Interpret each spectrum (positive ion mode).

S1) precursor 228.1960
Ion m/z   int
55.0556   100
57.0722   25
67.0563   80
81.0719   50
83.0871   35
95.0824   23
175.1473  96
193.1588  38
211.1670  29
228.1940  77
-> The ion is C13H26NO2+. Elutes at 3.1 min.

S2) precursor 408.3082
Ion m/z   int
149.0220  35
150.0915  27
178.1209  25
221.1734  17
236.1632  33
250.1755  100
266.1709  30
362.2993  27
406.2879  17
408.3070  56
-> Ion formula probably C24H42NO4+. This scan alone may not settle the call. Elutes at 3.0 min.

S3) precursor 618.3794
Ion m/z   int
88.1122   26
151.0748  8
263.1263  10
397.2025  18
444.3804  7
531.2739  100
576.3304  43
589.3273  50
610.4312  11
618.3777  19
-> Losses from the precursor: C3H6 to 576.3304. Fragments with one fitting formula: 88.1122 C5H14N+. Elutes at 3.0 min.

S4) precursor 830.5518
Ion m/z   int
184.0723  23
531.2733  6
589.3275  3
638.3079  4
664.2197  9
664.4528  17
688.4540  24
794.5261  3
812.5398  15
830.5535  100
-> Ion formula probably C44H81NO11P+. Estimated probability 0.75. Elutes at 3.0 min.
Peak formulas, by exact mass: m/z 184.0723 C5H15NO4P+ | m/z 531.2733 C26H44O9P+ | m/z 688.4540 C36H67NO9P+ | m/z 812.5398 C44H79NO10P+ | m/z 830.5535 C44H81NO11P+ (precursor)

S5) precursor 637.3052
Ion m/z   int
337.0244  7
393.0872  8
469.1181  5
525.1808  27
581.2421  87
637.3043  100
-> Ion formula probably C33H51O8P2+. This ion alone may not settle the call. Estimated probability 0.70. Elutes at 2.7 min.
Peak formulas, by exact mass: m/z 393.0872 C15H23O8P2+ | m/z 469.1181 C21H27O8P2+ | m/z 525.1808 C25H35O8P2+ | m/z 581.2421 C29H43O8P2+ | m/z 637.3043 C33H51O8P2+ (precursor)

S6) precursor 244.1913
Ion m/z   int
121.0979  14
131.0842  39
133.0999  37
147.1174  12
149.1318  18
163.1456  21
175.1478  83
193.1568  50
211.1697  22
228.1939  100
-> The ion is C13H26NO3+. Elutes at 3.1 min.

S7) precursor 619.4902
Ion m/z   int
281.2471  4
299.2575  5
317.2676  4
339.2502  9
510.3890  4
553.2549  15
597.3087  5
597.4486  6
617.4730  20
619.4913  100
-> Ion formula probably C36H68NaO6+. This ion alone may not settle the call. Elutes at 2.9 min.

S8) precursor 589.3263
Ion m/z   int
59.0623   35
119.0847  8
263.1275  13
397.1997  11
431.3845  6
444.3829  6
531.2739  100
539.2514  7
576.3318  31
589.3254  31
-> Ion formula probably C35H45N2O6+. This ion alone may not settle the call. Estimated probability 0.69. Elutes at 3.0 min.
Peak formulas, by exact mass: m/z 119.0847 C9H11+ | m/z 263.1275 C15H19O4+ | m/z 397.1997 C24H29O5+ | m/z 531.2739 C33H39O6+ | m/z 589.3254 C35H45N2O6+ (precursor)

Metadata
Species: Homo sapiens
Material: plasma
Study: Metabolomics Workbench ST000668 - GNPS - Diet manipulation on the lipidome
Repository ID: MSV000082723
